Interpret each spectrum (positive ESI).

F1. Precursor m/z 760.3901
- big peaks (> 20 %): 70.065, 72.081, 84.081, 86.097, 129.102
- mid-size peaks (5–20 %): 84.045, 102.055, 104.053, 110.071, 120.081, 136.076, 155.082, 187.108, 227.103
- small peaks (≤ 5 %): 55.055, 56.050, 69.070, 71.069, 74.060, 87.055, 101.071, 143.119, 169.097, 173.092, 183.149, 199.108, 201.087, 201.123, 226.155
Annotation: Best ion formula, uncertain: C36H54N7O11+. This spectrum alone may not be enough to confirm it. (p = 0.56). Observed at 212 s.
Peaks: 70.065 C4H8N+; 72.081 C4H10N+; 84.045 C4H6NO+; 84.081 C5H10N+; 86.097 C5H12N+; 102.055 C4H8NO2+; 110.071 C5H8N3+; 120.081 C8H10N+; 129.102 C6H13N2O+; 136.076 C8H10NO+; 155.082 C7H11N2O2+; 187.108 C8H15N2O3+; 227.103 C10H15N2O4+

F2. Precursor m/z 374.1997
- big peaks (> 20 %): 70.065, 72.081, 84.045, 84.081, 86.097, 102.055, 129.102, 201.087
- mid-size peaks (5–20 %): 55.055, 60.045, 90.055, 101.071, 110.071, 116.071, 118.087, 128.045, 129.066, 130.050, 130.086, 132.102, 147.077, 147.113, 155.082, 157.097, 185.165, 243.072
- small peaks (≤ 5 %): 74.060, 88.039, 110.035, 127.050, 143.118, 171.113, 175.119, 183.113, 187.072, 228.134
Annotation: By mass alone: 157.097 C7H13N2O2+, 155.082 C7H11N2O2+, 147.113 C6H15N2O2+, 147.077 C5H11N2O3+, 132.102 C6H14NO2+, 130.086 C6H12NO2+, 130.050 C5H8NO3+, 129.102 C6H13N2O+, 129.066 C5H9N2O2+, 118.087 C5H12NO2+, 116.071 C5H10NO2+, 110.071 C5H8N3+, 102.055 C4H8NO2+, 101.071 C4H9N2O+, 90.055 C3H8NO2+, 86.097 C5H12N+, 84.081 C5H10N+, 84.045 C4H6NO+, 72.081 C4H10N+, 70.065 C4H8N+, 60.045 C2H6NO+, 55.055 C4H7+. Observed at 27 s.

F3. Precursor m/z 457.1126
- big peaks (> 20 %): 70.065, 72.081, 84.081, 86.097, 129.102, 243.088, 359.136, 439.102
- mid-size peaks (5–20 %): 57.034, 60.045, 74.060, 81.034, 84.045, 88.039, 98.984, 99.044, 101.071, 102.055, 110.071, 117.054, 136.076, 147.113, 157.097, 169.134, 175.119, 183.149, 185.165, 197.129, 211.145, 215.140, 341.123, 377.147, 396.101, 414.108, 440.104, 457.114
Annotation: [M+H]+ of C17H21N4O9P; best candidate, uncertain: flavin mononucleotide, Cc1cc2nc3c(O)nc(=O)nc-3n(CC(O)C(O)C(O)COP(=O)(O)O)c2cc1C. Likely class: Pteridines and derivatives. (p = 0.61). Observed at 136 s.
Ranked candidates for C17H21N4O9P [M+H]+: flavin mononucleotide, Cc1cc2nc3c(O)nc(=O)nc-3n(CC(O)C(O)C(O)COP(=O)(O)O)c2cc1C: 0.61; Cc1cc2nc3c(=O)[nH]c(=O)nc-3n(CC(O)C(OP(=O)(O)O)C(O)CO)c2cc1C: 0.14; Cc1cc2nc3c(=O)[nH]c(=O)nc-3n(CC(O)C(O)C(CO)OP(=O)(O)O)c2cc1C: 0.09; Cc1ccc2c(nc3c(=O)[nH]c(=O)nc-3n2CC(O)C(O)C(O)COP(=O)(O)O)c1C: 0.06; Cc1cc2nc3c(=O)n(P(=O)(O)O)c(=O)nc-3n(CC(O)C(O)C(O)CO)c2cc1C: 0.05; not listed: 0.05
Peaks: 57.034 C3H5O+; 60.045 C2H6NO+; 70.065 C4H8N+; 72.081 C4H10N+; 74.060 C3H8NO+; 81.034 C5H5O+; 84.045 C4H6NO+; 84.081 C5H10N+; 86.097 C5H12N+; 88.039 C3H6NO2+; 98.984 H4O4P+; 99.044 C5H7O2+; 101.071 C4H9N2O+; 102.055 C4H8NO2+; 110.071 C5H8N3+; 117.054 C5H9O3+; 129.102 C6H13N2O+; 136.076 C8H10NO+; 147.113 C6H15N2O2+; 157.097 C7H13N2O2+; 169.134 C9H17N2O+; 175.119 C6H15N4O2+; 197.129 C10H17N2O2+; 211.145 C11H19N2O2+; 243.088 C12H11N4O2+; 359.136 C17H19N4O5+ (H3PO4 lost); 377.147 C17H21N4O6+ (HPO3 lost); 414.108 C16H21N3O8P+ (HNCO lost); 439.102 C17H20N4O8P+ (H2O lost); 457.114 C17H22N4O9P+ (precursor)

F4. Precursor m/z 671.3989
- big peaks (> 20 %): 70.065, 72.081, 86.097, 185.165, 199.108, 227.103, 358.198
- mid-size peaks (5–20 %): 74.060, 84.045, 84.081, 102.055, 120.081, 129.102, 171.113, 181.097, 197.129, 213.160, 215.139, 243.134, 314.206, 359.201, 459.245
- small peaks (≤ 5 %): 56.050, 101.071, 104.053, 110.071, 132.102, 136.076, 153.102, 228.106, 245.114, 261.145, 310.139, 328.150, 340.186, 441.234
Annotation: C31H55N6O10+; most likely C31H54N6O10 as [M+H]+. No structure assigned. (p = 0.82). Observed at 191 s.
Peaks: 70.065 C4H8N+; 72.081 C4H10N+; 74.060 C3H8NO+; 84.045 C4H6NO+; 84.081 C5H10N+; 86.097 C5H12N+; 102.055 C4H8NO2+; 110.071 C5H8N3+; 120.081 C8H10N+; 129.102 C6H13N2O+; 132.102 C6H14NO2+; 171.113 C8H15N2O2+; 181.097 C9H13N2O2+; 185.165 C10H21N2O+; 197.129 C10H17N2O2+; 199.108 C9H15N2O3+; 213.160 C11H21N2O2+; 215.139 C10H19N2O3+; 227.103 C10H15N2O4+; 243.134 C11H19N2O4+; 358.198 C16H28N3O6+; 459.245 C20H35N4O8+

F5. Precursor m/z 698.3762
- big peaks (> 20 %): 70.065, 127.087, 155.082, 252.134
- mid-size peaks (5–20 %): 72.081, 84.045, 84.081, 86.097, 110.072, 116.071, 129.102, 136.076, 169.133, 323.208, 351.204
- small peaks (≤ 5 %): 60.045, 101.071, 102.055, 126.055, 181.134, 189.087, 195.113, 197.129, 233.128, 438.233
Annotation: Formula candidates: C36H52N5O9+ (100% of fragment height). By mass alone: 169.133 C9H17N2O+, 155.082 C7H11N2O2+, 136.076 C8H10NO+, 129.102 C6H13N2O+, 127.087 C6H11N2O+, 116.071 C5H10NO2+, 110.072 C5H8N3+, 86.097 C5H12N+, 84.081 C5H10N+, 84.045 C4H6NO+, 72.081 C4H10N+, 70.065 C4H8N+. Observed at 168 s.

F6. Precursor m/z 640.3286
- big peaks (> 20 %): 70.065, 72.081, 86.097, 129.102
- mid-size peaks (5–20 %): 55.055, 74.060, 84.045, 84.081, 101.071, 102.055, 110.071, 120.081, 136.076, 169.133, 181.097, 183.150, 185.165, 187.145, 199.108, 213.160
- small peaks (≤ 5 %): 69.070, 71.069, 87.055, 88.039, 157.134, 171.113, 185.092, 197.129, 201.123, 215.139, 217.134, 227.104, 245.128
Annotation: By mass alone: 136.076 C8H10NO+, 129.102 C6H13N2O+, 120.081 C8H10N+, 110.071 C5H8N3+, 102.055 C4H8NO2+, 101.071 C4H9N2O+, 86.097 C5H12N+, 84.081 C5H10N+, 84.045 C4H6NO+, 74.060 C3H8NO+, 72.081 C4H10N+, 70.065 C4H8N+, 55.055 C4H7+. Observed at 201 s.

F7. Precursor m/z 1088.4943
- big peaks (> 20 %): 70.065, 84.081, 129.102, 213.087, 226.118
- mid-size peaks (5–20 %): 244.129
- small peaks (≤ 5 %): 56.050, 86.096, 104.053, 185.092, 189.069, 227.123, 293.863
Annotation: By mass alone: 129.102 C6H13N2O+, 84.081 C5H10N+, 70.065 C4H8N+. Observed at 170 s.

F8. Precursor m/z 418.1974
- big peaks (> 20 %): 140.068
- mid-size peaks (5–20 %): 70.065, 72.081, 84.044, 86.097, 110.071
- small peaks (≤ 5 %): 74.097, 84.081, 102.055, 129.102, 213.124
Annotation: By mass alone: 110.071 C5H8N3+, 86.097 C5H12N+, 84.044 C4H6NO+, 72.081 C4H10N+, 70.065 C4H8N+. Observed at 93 s.

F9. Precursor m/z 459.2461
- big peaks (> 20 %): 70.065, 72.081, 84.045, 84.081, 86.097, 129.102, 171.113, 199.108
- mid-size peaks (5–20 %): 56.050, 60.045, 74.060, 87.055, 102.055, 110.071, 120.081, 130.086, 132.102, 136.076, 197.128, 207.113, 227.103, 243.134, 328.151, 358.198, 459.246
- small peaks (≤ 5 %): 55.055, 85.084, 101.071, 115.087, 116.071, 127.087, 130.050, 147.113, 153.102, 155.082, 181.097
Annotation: By mass alone: 171.113 C8H15N2O2+, 136.076 C8H10NO+, 132.102 C6H14NO2+, 130.086 C6H12NO2+, 129.102 C6H13N2O+, 120.081 C8H10N+, 110.071 C5H8N3+, 102.055 C4H8NO2+, 87.055 C3H7N2O+, 86.097 C5H12N+, 84.081 C5H10N+, 84.045 C4H6NO+, 74.060 C3H8NO+, 72.081 C4H10N+, 70.065 C4H8N+, 60.045 C2H6NO+, 56.050 C3H6N+. Observed at 147 s.

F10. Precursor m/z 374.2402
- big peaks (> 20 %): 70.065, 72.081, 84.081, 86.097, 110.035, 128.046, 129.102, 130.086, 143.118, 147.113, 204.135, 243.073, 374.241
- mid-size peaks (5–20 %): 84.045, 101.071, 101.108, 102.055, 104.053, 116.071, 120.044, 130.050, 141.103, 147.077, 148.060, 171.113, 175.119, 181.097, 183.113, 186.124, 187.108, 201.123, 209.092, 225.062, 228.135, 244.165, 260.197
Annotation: C16H32N5O5+; most likely C16H31N5O5 as [M+H]+. No structure assigned. (p = 0.83). Observed at 22 s.
Peaks: 70.065 C4H8N+; 72.081 C4H10N+; 84.045 C4H6NO+; 84.081 C5H10N+; 86.097 C5H12N+; 101.071 C4H9N2O+; 101.108 C5H13N2+; 102.055 C4H8NO2+; 110.035 C4H4N3O+; 116.071 C5H10NO2+; 120.044 C7H6NO+; 128.046 C4H6N3O2+; 129.102 C6H13N2O+; 130.086 C6H12NO2+; 141.103 C7H13N2O+; 143.118 C7H15N2O+; 147.077 C5H11N2O3+; 147.113 C6H15N2O2+; 148.060 C5H10NO4+; 171.113 C8H15N2O2+; 175.119 C6H15N4O2+ (C10H17NO3 lost); 181.097 C9H13N2O2+ (C7H19N3O3 lost); 183.113 C9H15N2O2+ (C7H17N3O3 lost); 186.124 C8H16N3O2+ (C8H16N2O3 lost); 187.108 C8H15N2O3+ (C8H17N3O2 lost); 201.123 C9H17N2O3+ (C7H15N3O2 lost); 204.135 C8H18N3O3+ (C8H14N2O2 lost); 228.135 C10H18N3O3+ (C6H14N2O2 lost); 244.165 C11H22N3O3+ (C5H10N2O2 lost); 260.197 C12H26N3O3+ (C4H6N2O2 lost); 374.241 C16H32N5O5+ (precursor)

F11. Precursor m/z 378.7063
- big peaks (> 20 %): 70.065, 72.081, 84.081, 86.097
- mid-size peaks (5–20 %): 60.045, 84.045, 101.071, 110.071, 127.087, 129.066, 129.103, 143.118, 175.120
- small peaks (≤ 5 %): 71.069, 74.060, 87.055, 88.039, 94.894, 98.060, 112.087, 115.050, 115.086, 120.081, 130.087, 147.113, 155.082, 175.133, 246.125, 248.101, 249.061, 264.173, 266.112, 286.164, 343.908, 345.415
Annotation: By mass alone: 143.118 C7H15N2O+, 129.103 C6H13N2O+, 129.066 C5H9N2O2+, 127.087 C6H11N2O+, 110.071 C5H8N3+, 101.071 C4H9N2O+, 86.097 C5H12N+, 84.081 C5H10N+, 84.045 C4H6NO+, 72.081 C4H10N+, 70.065 C4H8N+, 60.045 C2H6NO+. Observed at 58 s.

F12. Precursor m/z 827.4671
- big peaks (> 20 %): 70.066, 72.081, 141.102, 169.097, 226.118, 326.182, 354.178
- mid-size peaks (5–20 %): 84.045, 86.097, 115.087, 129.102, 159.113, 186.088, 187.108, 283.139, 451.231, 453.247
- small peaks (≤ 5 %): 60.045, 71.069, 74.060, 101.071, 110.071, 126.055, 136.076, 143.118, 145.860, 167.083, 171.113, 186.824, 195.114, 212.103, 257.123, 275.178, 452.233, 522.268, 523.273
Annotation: Best ion formula, uncertain: C36H63N10O12+. (p = 0.59). Observed at 163 s.
Peaks: 70.066 C4H8N+; 72.081 C4H10N+; 84.045 C4H6NO+; 86.097 C5H12N+; 115.087 C5H11N2O+; 126.055 C6H8NO2+; 129.102 C6H13N2O+; 136.076 C8H10NO+; 141.102 C7H13N2O+; 159.113 C7H15N2O2+; 169.097 C8H13N2O2+; 171.113 C8H15N2O2+; 186.088 C7H12N3O3+; 187.108 C8H15N2O3+; 212.103 C9H14N3O3+; 226.118 C10H16N3O3+

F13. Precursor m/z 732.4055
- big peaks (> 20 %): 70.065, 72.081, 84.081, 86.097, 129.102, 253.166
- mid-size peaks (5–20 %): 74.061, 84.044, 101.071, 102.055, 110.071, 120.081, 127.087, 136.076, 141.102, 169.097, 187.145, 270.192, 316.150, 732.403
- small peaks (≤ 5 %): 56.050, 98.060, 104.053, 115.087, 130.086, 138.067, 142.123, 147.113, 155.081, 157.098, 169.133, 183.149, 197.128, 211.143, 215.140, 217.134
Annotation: Best ion formula, uncertain: C34H54N9O9+. (p = 0.59). Observed at 168 s.
Peaks: 70.065 C4H8N+; 72.081 C4H10N+; 74.061 C3H8NO+; 84.044 C4H6NO+; 84.081 C5H10N+; 86.097 C5H12N+; 101.071 C4H9N2O+; 102.055 C4H8NO2+; 110.071 C5H8N3+; 115.087 C5H11N2O+; 120.081 C8H10N+; 127.087 C6H11N2O+; 129.102 C6H13N2O+; 136.076 C8H10NO+; 141.102 C7H13N2O+; 169.097 C8H13N2O2+; 187.145 C9H19N2O2+; 215.140 C10H19N2O3+; 253.166 C12H21N4O2+; 270.192 C12H24N5O2+; 316.150 C13H22N3O6+; 732.403 C34H54N9O9+ (precursor)

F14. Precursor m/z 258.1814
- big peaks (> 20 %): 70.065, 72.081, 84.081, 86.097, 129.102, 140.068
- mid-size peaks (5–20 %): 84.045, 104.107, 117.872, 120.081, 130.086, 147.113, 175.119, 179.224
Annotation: Formula candidates: C12H24N3O3+ (79% of fragment height). The first would be C12H23N3O3 as [M+H]+. Assuming C12H24N3O3+: assigned ions: 147.113 C6H15N2O2+, 130.086 C6H12NO2+, 129.102 C6H13N2O+, 120.081 C8H10N+, 104.107 C5H14NO+, 86.097 C5H12N+, 84.081 C5H10N+, 84.045 C4H6NO+, 72.081 C4H10N+, 70.065 C4H8N+. Observed at 84 s.

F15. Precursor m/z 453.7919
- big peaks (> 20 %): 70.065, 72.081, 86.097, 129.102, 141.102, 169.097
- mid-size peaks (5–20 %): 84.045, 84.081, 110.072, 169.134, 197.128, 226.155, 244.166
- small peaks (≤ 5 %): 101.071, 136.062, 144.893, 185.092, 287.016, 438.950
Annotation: By mass alone: 169.134 C9H17N2O+, 141.102 C7H13N2O+, 129.102 C6H13N2O+, 110.072 C5H8N3+, 86.097 C5H12N+, 84.081 C5H10N+, 84.045 C4H6NO+, 72.081 C4H10N+, 70.065 C4H8N+. Observed at 61 s.

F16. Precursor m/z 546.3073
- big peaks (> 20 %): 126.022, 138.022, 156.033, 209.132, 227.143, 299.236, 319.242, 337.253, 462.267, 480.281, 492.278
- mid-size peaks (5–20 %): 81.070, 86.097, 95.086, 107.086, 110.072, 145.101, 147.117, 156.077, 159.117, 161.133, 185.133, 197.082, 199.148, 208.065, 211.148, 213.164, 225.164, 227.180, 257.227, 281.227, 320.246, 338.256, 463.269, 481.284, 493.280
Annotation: [M+H]+ of C27H47NO8S; a weak lead is CC(CCC(=O)NC(CO)CS(=O)(=O)O)C1CCC2C3C(O)CC4CC(O)CCC4(C)C3CC(O)C12C or something close to it. Likely class: Steroids and steroid derivatives. (p = 0.51). Observed at 241 s.
Ranked candidates for C27H47NO8S [M+H]+: CC(CCC(=O)NC(CO)CS(=O)(=O)O)C1CCC2C3C(O)CC4CC(O)CCC4(C)C3CC(O)C12C: 0.41; not listed: 0.59
Peaks: 81.070 C6H9+; 86.097 C5H12N+; 95.086 C7H11+; 107.086 C8H11+; 126.022 C2H8NO3S+; 138.022 C3H8NO3S+; 145.101 C11H13+; 147.117 C11H15+; 156.033 C3H10NO4S+; 159.117 C12H15+; 161.133 C12H17+; 185.133 C14H17+; 197.082 C10H13O4+; 199.148 C15H19+; 208.065 C7H14NO4S+; 209.132 C16H17+; 211.148 C16H19+; 213.164 C16H21+; 225.164 C17H21+; 227.143 C16H19O+; 227.180 C17H23+; 257.227 C19H29+; 281.227 C21H29+; 299.236 C21H31O+; 319.242 C24H31+; 337.253 C24H33O+; 462.267 C26H40NO4S+ (CH8O4 lost); 492.278 C27H42NO5S+ (3 H2O lost)
